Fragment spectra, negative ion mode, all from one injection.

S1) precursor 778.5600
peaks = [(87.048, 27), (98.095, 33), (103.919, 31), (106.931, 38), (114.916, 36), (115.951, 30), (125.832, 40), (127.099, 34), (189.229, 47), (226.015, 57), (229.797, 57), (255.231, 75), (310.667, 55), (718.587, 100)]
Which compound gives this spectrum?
Best ion formula, uncertain: C41H81NO10P-. Much of the strong signal is not assigned to this ion. The spectrum may be mixed. Elutes at 449 s. Energy setting: 35.

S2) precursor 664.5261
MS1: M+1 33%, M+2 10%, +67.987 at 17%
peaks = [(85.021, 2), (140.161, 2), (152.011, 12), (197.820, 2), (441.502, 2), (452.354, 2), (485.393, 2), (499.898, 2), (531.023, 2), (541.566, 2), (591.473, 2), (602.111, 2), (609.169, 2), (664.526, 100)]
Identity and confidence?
Best ion formula, uncertain: C37H75ClNO6-. This ion alone may not settle the call. Elutes at 453 s. Energy setting: 35.

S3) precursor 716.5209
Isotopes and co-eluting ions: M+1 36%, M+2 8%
peaks = [(171.885, 4), (255.233, 100, "C16H31O2-"), (281.249, 74, "C18H33O2-"), (579.052, 4), (580.830, 4), (716.526, 92, "C39H75NO8P- precursor")]
Best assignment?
Probably PE 34:1, C39H76NO8P, as [M-H]-. Elutes at 453 s. Energy setting: 35.

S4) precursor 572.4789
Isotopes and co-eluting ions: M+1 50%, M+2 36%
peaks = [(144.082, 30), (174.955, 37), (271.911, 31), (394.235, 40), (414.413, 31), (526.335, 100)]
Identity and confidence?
Best ion formula, uncertain: C34H67ClNO3-. This ion alone may not settle the call. Much of the strong signal is not assigned to this ion. Elutes at 456 s. Energy setting: 35.

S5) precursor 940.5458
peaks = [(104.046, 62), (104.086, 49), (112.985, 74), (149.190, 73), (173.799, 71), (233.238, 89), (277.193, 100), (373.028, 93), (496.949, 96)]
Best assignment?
Best ion formula, uncertain: C52H78NO14-. This scan alone may not settle the call. Much of the strong signal is not assigned to this ion. Elutes at 451 s. Energy setting: 35.

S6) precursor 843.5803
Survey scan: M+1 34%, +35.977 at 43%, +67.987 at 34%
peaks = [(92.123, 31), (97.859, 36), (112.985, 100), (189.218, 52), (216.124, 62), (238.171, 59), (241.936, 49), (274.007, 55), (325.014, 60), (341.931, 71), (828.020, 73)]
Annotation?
Best ion formula, uncertain: C43H85N2NaO10P-. This ion alone may not settle the call. Elutes at 451 s. Energy setting: 35.

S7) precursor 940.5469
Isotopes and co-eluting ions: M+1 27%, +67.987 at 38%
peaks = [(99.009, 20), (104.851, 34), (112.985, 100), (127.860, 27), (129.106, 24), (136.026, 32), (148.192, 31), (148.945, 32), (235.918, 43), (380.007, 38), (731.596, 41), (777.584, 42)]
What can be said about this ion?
Best ion formula, uncertain: C52H78NO14-. This scan alone may not settle the call. Much of the strong signal is not assigned to this ion. Elutes at 448 s. Energy setting: 35.

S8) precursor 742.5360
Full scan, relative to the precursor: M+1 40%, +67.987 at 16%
peaks = [(240.801, 2), (281.247, 100, "C18H33O2-"), (401.660, 2), (478.293, 2), (742.535, 55, "C41H77NO8P- precursor")]
What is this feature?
Likely formula C41H78NO8P ([M-H]-, ion C41H77NO8P-). Elutes at 455 s. Energy setting: 35.

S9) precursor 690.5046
peaks = [(140.011, 47, "C2H7NO4P-"), (179.871, 5), (255.231, 100, "C16H31O2-"), (464.287, 7), (554.333, 14), (644.382, 15), (690.502, 37, "C37H73NO8P- precursor")]
Which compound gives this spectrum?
Likely formula C37H74NO8P ([M-H]-, ion C37H73NO8P-). Class: Glycerophospholipids. The spectrum may be mixed. Elutes at 452 s. Energy setting: 35.

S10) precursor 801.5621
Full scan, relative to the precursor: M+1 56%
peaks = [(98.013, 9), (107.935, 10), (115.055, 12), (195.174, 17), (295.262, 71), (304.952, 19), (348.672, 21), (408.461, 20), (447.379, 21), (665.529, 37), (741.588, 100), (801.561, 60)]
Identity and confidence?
Best ion formula, uncertain: C44H82O10P-. This scan alone may not settle the call. Elutes at 451 s. Energy setting: 35.

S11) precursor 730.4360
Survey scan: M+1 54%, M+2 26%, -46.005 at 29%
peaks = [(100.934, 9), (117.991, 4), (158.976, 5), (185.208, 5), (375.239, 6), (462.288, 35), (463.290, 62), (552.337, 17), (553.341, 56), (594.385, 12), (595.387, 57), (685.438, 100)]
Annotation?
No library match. Tentative formulas, best first: C37H64NO13- 0.22. Elutes at 449 s. Energy setting: 35.

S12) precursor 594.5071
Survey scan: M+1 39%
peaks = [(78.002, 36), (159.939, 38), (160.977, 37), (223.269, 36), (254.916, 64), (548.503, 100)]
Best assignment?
Best ion formula, uncertain: C36H68NO5-. Much of the strong signal is not assigned to this ion. Elutes at 451 s. Energy setting: 35.

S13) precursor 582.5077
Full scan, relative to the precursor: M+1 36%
peaks = [(121.071, 11), (150.876, 10), (159.923, 9), (174.955, 35), (237.221, 17, "C16H29O-"), (242.942, 12), (280.263, 17, "C18H34NO-"), (321.366, 10), (396.689, 9), (428.171, 11), (483.053, 10), (504.711, 11), (536.503, 100, "C34H66NO3- (loss of CH2O2)"), (557.399, 10)]
Which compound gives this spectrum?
The ion is C35H68NO5-. Class: Sphingolipids. This scan alone may not settle the call. Elutes at 455 s. Energy setting: 35.

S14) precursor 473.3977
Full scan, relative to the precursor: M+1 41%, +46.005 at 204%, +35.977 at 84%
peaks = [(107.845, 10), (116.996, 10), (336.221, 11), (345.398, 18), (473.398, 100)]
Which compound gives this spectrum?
Best ion formula, uncertain: C31H53O3-. This ion alone may not settle the call. Elutes at 453 s. Energy setting: 35.

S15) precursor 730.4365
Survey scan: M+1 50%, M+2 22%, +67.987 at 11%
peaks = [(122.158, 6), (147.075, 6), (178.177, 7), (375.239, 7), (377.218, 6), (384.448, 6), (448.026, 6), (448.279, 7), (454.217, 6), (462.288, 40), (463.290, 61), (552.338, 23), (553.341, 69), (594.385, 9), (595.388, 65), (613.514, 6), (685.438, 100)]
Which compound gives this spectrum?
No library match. Tentative formulas, best first: C37H64NO13- 0.50. If C37H64NO13-: peaks explained: 595.388 C33H55O9-, 594.385 C29H56NO11-, 553.341 C30H49O9-, 552.338 C26H50NO11-, 463.290 C23H43O9-, 462.288 C26H40NO6-, 377.218 C18H33O8-, 375.239 C19H35O7-. Elutes at 456 s. Energy setting: 35.

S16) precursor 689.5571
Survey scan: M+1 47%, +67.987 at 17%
peaks = [(140.011, 19, "C2H7NO4P-"), (193.923, 1), (216.088, 1), (253.861, 1), (320.138, 1), (416.896, 1), (445.717, 1), (463.286, 2), (552.328, 2), (553.336, 7), (640.343, 1), (643.384, 6), (669.946, 1), (689.557, 100, "C38H78N2O6P- precursor")]
What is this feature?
Probably PE-Cer 36:0;O2, C38H79N2O6P, as [M-H]-. Elutes at 452 s. Energy setting: 35.

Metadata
Source: Homo sapiens
Instrument: Obitrap ID-X Tribrid
Clinical group: deceased body donor
Method: HILIC, negative ESI, metabolomics
Material: tibial bone
Decomposition stage: Skeletonised
Time: 219 days post-mortem
Data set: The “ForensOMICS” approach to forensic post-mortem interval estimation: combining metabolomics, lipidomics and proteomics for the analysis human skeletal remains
